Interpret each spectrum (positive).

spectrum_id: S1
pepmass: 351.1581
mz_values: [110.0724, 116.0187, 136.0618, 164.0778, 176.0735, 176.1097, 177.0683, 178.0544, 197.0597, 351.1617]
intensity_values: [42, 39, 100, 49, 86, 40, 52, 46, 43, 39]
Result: Ranked ion formulas (unconfirmed): C14H27N2O6S+ (score 0.12, explains 86%). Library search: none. RT 50 s. Collision energy 15.

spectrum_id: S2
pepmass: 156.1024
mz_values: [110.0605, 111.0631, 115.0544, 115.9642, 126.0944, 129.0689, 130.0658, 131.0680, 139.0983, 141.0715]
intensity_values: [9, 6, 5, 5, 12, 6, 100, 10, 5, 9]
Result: Tentative composition C8H14NO2+. Much of the strong signal is not assigned to this ion. RT 133 s. Collision energy 15.

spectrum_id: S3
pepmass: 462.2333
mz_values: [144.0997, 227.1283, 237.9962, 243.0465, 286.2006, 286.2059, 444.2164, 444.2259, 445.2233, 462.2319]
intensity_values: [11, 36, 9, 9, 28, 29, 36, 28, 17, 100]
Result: Mass differences fit H2O to 444.2259, C6H8O6 to 286.2006. No formula scored well. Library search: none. RT 207 s. Collision energy 15.

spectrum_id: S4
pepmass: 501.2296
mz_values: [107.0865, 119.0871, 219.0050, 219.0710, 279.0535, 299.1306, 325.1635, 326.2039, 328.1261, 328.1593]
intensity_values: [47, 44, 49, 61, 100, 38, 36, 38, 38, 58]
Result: Fragments with one fitting formula: 107.0865 C8H11+. No formula scored well. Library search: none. RT 367 s. Collision energy 15.

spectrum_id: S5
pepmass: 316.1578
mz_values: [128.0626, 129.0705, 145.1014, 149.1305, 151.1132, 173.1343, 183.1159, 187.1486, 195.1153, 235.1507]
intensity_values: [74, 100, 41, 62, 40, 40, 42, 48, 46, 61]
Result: Fragments with one fitting formula: 151.1132 C10H15O+, 145.1014 C11H13+, 129.0705 C10H9+. No formula scored well. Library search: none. RT 378 s. Collision energy 15.

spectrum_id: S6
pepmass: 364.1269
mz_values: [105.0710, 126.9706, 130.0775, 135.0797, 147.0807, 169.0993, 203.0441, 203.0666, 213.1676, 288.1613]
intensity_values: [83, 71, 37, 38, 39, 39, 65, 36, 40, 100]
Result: Fragments with one fitting formula: 105.0710 C8H9+. No formula scored well. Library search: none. RT 390 s. Collision energy 15.

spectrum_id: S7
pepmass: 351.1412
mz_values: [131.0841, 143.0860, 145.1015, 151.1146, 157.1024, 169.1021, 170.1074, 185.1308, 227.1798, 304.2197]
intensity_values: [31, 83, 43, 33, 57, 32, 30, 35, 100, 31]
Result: Fragments with one fitting formula: 169.1021 C13H13+, 157.1024 C12H13+, 145.1015 C11H13+, 143.0860 C11H11+. No formula scored well. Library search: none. RT 392 s. Collision energy 15.

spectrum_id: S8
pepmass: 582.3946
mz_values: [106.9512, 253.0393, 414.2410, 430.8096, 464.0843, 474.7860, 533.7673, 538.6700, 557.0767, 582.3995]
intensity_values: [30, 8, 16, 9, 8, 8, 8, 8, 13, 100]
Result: Likely multiply charged ion. Another ion of the same compound would help confirm this. The spectrum may be mixed. RT 658 s. Collision energy 15.

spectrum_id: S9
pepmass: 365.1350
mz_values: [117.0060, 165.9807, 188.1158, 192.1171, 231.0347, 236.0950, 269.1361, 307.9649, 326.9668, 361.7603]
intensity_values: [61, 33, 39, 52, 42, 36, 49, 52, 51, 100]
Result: Mass differences fit C5H7NO3 to 236.0950. No formula scored well. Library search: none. RT 769 s. Collision energy 15.

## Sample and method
Mass spectrometer: Waters SYNAPT G2-S
